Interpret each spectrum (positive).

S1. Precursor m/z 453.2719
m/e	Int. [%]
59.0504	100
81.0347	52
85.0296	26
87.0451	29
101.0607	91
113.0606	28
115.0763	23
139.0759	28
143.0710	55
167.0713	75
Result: Ion C21H41O10+, likely [M+H]+ of C21H40O10; structure open. (p = 0.76). Elutes at 8.3 min.
Peak assignments: 167.0713 = C9H11O3+; 143.0710 = C7H11O3+; 139.0759 = C8H11O2+; 115.0763 = C6H11O2+; 113.0606 = C6H9O2+; 101.0607 = C5H9O2+; 87.0451 = C4H7O2+; 85.0296 = C4H5O2+; 81.0347 = C5H5O+; 59.0504 = C3H7O+

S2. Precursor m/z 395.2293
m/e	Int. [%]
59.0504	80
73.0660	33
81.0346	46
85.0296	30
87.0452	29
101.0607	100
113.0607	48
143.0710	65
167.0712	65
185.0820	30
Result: Tentative composition C18H35O9+. (p = 0.59). Elutes at 8.3 min.
Peak assignments: 185.0820 = C9H13O4+; 167.0712 = C9H11O3+; 143.0710 = C7H11O3+; 113.0607 = C6H9O2+; 101.0607 = C5H9O2+; 87.0452 = C4H7O2+; 85.0296 = C4H5O2+; 81.0346 = C5H5O+; 73.0660 = C4H9O+; 59.0504 = C3H7O+

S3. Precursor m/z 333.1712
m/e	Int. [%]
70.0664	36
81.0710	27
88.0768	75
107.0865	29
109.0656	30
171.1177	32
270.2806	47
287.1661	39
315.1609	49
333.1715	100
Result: Neutral losses: H2O to 315.1609, CH2O2 to 287.1661, C6H10O5 to 171.1177. By mass alone: 171.1177 C13H15+, 109.0656 C7H9O+, 107.0865 C8H11+, 88.0768 C4H10NO+, 81.0710 C6H9+, 70.0664 C4H8N+. Possible markers: 70.0664 (proline immonium). Formula: undetermined. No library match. Elutes at 8.3 min.

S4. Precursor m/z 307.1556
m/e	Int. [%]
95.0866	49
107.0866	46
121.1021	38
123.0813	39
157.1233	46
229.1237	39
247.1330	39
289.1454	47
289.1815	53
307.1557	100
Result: Ion C17H23O5+, likely [M+H]+ of C17H22O5; structure open. (p = 0.84). Elutes at 8.3 min.
Ranked candidates for C17H22O5 [M+H]+: Tenulin, CC1CC2OC(=O)C3(C)C2C(OC3(C)O)C2(C)C(=O)C=CC12: 0.12; other: 0.88
Peak assignments: 307.1557 = precursor; 289.1454 = C17H21O4+ loss of H2O; 247.1330 = C15H19O3+ loss of C2H4O2; 229.1237 = C15H17O2+ loss of C2H6O3; 157.1233 = C9H17O2+; 107.0866 = C8H11+; 95.0866 = C7H11+

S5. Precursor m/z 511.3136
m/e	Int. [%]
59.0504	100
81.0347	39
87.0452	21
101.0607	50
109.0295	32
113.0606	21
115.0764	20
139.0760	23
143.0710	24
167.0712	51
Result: Tentative composition C24H47O11+. (p = 0.58). Elutes at 8.3 min.
Peak assignments: 167.0712 = C9H11O3+; 143.0710 = C7H11O3+; 139.0760 = C8H11O2+; 115.0764 = C6H11O2+; 113.0606 = C6H9O2+; 109.0295 = C6H5O2+; 101.0607 = C5H9O2+; 87.0452 = C4H7O2+; 81.0347 = C5H5O+; 59.0504 = C3H7O+

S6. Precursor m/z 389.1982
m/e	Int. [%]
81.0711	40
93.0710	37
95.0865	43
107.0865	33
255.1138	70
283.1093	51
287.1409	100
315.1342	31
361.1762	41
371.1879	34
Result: Neutral losses: H2O to 371.1879. By mass alone: 107.0865 C8H11+, 95.0865 C7H11+, 93.0710 C7H9+, 81.0711 C6H9+. Ranked ion formulas (unconfirmed): C20H26FN4O3+ (score 0.08, explains 90%). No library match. Elutes at 8.4 min.

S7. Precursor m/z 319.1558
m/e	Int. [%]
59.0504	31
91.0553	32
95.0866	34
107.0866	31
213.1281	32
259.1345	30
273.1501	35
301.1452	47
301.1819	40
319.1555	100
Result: Ion C18H23O5+, likely [M+H]+ of C18H22O5; structure open. (p = 0.83). Elutes at 8.4 min.
Peak assignments: 319.1555 = precursor; 301.1452 = C18H21O4+ loss of H2O; 273.1501 = C17H21O3+ loss of CH2O2; 259.1345 = C16H19O3+ loss of C2H4O2; 213.1281 = C15H17O+; 107.0866 = C8H11+; 95.0866 = C7H11+; 91.0553 = C7H7+; 59.0504 = C3H7O+

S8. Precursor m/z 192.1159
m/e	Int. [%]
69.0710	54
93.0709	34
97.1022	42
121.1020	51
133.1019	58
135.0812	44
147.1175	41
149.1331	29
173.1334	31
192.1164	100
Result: By mass alone: 147.1175 C11H15+, 97.1022 C7H13+, 93.0709 C7H9+, 69.0710 C5H9+. Formula: undetermined. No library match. Elutes at 8.4 min.

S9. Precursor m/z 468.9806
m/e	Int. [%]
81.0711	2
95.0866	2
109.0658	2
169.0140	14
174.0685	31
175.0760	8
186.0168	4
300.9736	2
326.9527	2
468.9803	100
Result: By mass alone: 95.0866 C7H11+, 81.0711 C6H9+. Formula: undetermined. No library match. Elutes at 8.4 min.

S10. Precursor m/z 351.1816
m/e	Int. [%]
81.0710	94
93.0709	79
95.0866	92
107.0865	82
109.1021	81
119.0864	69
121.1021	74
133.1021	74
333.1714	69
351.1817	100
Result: Tentative composition C19H27O6+. (p = 0.72). Elutes at 8.4 min.
Peak assignments: 351.1817 = precursor; 333.1714 = C19H25O5+ loss of H2O; 119.0864 = C9H11+; 109.1021 = C8H13+; 107.0865 = C8H11+; 95.0866 = C7H11+; 93.0709 = C7H9+; 81.0710 = C6H9+

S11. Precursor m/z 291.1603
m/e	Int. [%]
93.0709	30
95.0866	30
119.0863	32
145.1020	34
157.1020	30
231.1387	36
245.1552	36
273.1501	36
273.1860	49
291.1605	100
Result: Ion C17H23O4+, likely [M+H]+ of C17H22O4; structure open. (p = 0.83). Elutes at 8.4 min.
Peak assignments: 291.1605 = precursor; 273.1501 = C17H21O3+ loss of H2O; 245.1552 = C16H21O2+ loss of CH2O2; 231.1387 = C15H19O2+ loss of C2H4O2; 157.1020 = C12H13+; 145.1020 = C11H13+; 119.0863 = C9H11+; 95.0866 = C7H11+; 93.0709 = C7H9+

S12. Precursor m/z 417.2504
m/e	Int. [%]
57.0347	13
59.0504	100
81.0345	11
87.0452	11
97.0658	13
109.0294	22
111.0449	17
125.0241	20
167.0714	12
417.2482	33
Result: Tentative composition C21H37O8+. (p = 0.61). Elutes at 8.4 min.
Peak assignments: 417.2482 = precursor; 167.0714 = C9H11O3+; 125.0241 = C6H5O3+; 111.0449 = C6H7O2+; 109.0294 = C6H5O2+; 97.0658 = C6H9O+; 87.0452 = C4H7O2+; 81.0345 = C5H5O+; 59.0504 = C3H7O+; 57.0347 = C3H5O+

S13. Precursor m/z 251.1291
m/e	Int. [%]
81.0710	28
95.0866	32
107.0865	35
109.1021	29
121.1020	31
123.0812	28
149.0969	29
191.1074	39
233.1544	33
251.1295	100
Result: Ion C14H19O4+, likely [M+H]+ of C14H18O4; structure open. (p = 0.81). Elutes at 8.5 min.
Peak assignments: 251.1295 = precursor; 191.1074 = C12H15O2+ loss of C2H4O2; 149.0969 = C10H13O+; 109.1021 = C8H13+; 107.0865 = C8H11+; 95.0866 = C7H11+; 81.0710 = C6H9+

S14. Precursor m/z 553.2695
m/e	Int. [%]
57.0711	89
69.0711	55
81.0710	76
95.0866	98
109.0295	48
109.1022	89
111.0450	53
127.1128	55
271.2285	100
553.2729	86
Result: By mass alone: 127.1128 C8H15O+, 111.0450 C6H7O2+, 109.1022 C8H13+, 109.0295 C6H5O2+, 95.0866 C7H11+, 81.0710 C6H9+, 69.0711 C5H9+, 57.0711 C4H9+. Ranked ion formulas (unconfirmed): C28H41O11+ (score 0.20, explains 100%). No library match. Elutes at 8.5 min.

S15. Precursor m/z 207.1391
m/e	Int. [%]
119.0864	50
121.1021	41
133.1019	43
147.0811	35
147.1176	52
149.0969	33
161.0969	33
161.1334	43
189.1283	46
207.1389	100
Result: The ion is C13H19O2+. A better scan would help confirm this. (p = 0.98). Elutes at 8.5 min.
Peak assignments: 207.1389 = precursor; 189.1283 = C13H17O+ loss of H2O; 161.1334 = C12H17+ loss of CH2O2; 161.0969 = C11H13O+ loss of C2H6O; 149.0969 = C10H13O+ loss of C3H6O; 147.1176 = C11H15+ loss of C2H4O2; 147.0811 = C10H11O+ loss of C3H8O; 119.0864 = C9H11+ loss of C4H8O2

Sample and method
Source given for the study: environmental samples
Method: laboratory 12
Material: algae extract 45% in marine DOM
Extract: PPL solid-phase extraction
Title: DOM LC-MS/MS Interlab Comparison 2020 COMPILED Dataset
